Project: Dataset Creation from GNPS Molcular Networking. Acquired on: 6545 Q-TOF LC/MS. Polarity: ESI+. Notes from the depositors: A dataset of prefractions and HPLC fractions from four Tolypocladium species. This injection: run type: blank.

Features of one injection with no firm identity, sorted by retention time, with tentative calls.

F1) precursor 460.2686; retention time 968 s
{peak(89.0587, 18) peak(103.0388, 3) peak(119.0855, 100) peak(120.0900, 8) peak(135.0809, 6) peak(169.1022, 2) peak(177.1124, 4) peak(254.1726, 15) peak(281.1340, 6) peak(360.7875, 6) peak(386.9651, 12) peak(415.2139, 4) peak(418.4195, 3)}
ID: The ion is C26H38NO6+. This scan alone may not settle the call. Confidence 0.91.

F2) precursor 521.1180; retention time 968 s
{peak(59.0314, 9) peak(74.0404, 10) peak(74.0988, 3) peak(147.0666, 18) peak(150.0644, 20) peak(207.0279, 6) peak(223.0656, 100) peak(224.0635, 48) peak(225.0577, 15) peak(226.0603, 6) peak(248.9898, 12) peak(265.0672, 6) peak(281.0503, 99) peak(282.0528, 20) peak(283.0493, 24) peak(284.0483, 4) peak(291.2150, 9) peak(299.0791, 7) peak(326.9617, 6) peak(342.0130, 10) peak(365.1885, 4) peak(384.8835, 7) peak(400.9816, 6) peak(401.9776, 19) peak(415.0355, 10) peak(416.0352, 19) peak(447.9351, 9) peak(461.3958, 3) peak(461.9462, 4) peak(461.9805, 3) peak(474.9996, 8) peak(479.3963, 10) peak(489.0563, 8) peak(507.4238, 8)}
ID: Reads as siloxane background ion. Confidence 0.95.

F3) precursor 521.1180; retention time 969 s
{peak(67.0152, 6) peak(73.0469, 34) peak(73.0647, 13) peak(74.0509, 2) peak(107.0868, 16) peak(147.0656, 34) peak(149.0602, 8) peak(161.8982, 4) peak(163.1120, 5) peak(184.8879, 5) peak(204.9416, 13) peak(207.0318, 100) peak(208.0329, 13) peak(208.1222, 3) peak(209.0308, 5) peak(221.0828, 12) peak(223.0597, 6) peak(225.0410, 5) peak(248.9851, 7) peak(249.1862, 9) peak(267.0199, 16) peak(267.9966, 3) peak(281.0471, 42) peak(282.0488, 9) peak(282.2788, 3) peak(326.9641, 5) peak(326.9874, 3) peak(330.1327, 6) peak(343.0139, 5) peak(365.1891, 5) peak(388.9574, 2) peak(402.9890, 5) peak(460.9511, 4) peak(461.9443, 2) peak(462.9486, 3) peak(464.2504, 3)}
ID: Reads as siloxane background ion. Confidence 0.95.

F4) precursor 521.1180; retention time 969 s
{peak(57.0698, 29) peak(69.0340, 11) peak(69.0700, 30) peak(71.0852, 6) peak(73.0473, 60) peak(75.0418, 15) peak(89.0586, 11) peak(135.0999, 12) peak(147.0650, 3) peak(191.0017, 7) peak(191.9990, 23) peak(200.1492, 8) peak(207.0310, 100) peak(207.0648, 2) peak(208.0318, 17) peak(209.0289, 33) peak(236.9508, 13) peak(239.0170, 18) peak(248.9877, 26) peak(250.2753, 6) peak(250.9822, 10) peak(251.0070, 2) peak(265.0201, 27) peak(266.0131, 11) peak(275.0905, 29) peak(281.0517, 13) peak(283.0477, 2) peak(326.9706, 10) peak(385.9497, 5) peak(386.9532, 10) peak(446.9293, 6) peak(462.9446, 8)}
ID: Reads as siloxane background ion. This scan alone may not settle the call. Confidence 0.93.

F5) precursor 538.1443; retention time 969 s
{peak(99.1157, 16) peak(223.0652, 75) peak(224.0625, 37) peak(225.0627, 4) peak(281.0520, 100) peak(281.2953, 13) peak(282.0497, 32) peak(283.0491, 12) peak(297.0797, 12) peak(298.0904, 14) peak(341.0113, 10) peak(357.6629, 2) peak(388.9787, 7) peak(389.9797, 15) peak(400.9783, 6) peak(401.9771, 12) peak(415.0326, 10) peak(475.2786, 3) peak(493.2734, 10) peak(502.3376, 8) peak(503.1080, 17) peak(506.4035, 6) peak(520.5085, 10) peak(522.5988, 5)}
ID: Reads as siloxane background ion. Confidence 0.95.

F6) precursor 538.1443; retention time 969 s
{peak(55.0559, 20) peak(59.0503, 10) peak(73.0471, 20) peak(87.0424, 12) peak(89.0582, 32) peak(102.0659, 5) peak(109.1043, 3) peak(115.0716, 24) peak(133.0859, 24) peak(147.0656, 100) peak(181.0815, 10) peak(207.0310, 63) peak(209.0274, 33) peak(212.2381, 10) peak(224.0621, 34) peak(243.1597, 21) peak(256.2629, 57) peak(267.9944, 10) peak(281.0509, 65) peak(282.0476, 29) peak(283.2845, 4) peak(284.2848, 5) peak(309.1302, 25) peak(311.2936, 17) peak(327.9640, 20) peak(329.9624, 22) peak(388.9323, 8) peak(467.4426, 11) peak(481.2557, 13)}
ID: Reads as siloxane background ion. This scan alone may not settle the call. Confidence 0.93.

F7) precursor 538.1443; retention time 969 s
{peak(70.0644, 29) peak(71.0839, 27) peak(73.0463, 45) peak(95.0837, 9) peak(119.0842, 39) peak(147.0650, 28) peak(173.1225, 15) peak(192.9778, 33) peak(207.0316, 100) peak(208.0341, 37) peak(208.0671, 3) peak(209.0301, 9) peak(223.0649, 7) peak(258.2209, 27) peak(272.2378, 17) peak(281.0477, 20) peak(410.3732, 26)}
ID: Reads as siloxane background ion. This scan alone may not settle the call. Confidence 0.93.

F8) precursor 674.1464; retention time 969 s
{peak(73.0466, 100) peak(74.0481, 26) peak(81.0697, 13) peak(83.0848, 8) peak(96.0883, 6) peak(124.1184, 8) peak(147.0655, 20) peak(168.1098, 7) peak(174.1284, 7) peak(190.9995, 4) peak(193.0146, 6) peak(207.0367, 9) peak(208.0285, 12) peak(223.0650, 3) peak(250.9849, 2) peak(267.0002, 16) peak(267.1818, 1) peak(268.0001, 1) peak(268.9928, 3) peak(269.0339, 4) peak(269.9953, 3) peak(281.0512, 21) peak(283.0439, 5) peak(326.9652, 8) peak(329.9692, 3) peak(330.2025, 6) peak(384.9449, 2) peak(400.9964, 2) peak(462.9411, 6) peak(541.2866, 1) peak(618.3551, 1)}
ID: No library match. No formula scored well. Fragments with one fitting formula: 174.1284 C12H16N+, 83.0848 C6H11+, 81.0697 C6H9+.

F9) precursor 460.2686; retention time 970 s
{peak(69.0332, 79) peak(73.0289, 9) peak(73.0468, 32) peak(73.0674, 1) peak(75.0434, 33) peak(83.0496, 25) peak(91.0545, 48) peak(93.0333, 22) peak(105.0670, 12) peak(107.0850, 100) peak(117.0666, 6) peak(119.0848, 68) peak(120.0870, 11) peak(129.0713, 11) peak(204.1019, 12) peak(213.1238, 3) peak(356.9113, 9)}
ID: Best ion formula, uncertain: C26H38NO6+. This scan alone may not settle the call. Confidence 0.89.

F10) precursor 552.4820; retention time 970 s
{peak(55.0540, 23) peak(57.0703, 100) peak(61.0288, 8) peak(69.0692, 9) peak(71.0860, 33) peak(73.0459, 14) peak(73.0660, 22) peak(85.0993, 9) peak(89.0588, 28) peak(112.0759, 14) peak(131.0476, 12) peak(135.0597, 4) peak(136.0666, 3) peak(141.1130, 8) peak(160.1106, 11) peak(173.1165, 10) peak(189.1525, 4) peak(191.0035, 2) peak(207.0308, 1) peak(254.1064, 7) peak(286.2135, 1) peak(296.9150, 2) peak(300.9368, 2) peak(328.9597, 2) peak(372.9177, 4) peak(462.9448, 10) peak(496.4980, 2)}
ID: Main product ions: 71.0860 C5H11+, 57.0703 C4H9+, 55.0540 C4H7+. Likely CCCCCCCCCCCCCCCCCCOCCOCCOCCOCCOCCOCCO or a close isomer (C30H62O7, [M+NH4]+). Confidence 0.71.
Ranked candidates for C30H62O7 [M+NH4]+: CCCCCCCCCCCCCCCCCCOCCOCCOCCOCCOCCOCCO: 71%; none of these: 29%

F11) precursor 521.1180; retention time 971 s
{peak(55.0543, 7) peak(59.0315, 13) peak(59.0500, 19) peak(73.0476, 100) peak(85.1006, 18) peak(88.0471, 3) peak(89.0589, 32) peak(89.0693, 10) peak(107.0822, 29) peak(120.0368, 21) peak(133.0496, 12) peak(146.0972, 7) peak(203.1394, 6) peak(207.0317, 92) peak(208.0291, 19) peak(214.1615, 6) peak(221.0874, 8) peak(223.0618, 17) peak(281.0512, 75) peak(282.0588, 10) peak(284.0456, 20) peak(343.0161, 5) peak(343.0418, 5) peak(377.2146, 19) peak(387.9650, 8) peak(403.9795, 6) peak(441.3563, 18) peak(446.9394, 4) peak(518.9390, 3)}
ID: Reads as siloxane background ion. This scan alone may not settle the call. Confidence 0.93.

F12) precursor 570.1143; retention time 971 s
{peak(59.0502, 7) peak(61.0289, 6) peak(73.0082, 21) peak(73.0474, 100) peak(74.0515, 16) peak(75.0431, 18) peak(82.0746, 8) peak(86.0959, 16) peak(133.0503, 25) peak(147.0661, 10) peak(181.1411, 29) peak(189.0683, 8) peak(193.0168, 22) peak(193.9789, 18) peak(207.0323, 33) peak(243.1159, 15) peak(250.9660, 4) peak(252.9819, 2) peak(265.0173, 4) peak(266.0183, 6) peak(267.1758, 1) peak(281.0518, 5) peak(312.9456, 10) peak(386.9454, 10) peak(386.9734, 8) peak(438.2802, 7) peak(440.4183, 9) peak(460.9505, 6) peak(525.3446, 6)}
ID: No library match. No formula scored well. Fragments with one fitting formula: 86.0959 C5H12N+, 75.0431 C3H7O2+, 61.0289 C2H5O2+. Commonly read as 86.0959 (leucine or isoleucine immonium), though other structures fit.

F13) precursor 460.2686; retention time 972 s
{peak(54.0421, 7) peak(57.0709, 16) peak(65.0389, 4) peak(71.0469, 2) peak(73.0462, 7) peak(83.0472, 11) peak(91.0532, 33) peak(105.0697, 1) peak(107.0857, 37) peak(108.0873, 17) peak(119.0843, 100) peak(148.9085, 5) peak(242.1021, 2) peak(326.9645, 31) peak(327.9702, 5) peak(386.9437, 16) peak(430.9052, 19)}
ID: The ion is C26H38NO6+. This scan alone may not settle the call.

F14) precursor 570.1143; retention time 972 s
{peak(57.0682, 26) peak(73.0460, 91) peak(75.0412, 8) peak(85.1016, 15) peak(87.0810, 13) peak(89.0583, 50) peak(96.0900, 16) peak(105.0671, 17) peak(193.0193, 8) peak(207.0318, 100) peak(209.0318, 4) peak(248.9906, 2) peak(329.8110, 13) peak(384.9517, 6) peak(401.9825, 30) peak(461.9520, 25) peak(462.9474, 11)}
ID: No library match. No formula scored well. Fragments with one fitting formula: 87.0810 C5H11O+, 85.1016 C6H13+.

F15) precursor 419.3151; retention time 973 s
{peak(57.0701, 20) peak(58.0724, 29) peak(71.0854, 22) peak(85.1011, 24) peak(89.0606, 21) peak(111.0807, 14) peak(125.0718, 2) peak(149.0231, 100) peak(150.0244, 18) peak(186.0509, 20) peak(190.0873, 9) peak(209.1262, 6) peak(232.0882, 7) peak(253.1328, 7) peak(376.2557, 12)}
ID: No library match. Formula candidates: C26H43O4+ 0.69. Under C26H43O4+: fragments: 149.0231 C8H5O3+, 85.1011 C6H13+.
